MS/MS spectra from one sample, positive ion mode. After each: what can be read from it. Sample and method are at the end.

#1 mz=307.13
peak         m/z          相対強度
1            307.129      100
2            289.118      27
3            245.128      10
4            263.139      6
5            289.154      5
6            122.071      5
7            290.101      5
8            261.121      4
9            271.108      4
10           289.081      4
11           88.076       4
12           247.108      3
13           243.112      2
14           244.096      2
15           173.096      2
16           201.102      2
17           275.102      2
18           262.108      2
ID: By mass alone: 122.071 C6H8N3+, 88.076 C4H10NO+. No confident formula. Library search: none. Observed at 134 s.

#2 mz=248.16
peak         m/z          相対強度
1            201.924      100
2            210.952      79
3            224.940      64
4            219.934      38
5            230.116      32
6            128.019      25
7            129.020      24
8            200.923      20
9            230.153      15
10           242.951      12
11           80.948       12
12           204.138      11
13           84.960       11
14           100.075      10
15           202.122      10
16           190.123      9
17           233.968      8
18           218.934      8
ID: By mass alone: 100.075 C5H10NO+. No confident formula. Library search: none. Observed at 41 s.

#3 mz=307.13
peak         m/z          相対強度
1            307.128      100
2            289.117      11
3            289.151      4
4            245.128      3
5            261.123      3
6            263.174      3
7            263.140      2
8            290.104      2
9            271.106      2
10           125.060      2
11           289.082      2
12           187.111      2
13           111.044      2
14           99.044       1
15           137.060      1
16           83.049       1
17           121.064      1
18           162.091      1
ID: By mass alone: 125.060 C7H9O2+, 121.064 C8H9O+, 111.044 C6H7O2+, 99.044 C5H7O2+, 83.049 C5H7O+. No confident formula. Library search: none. Observed at 62 s.
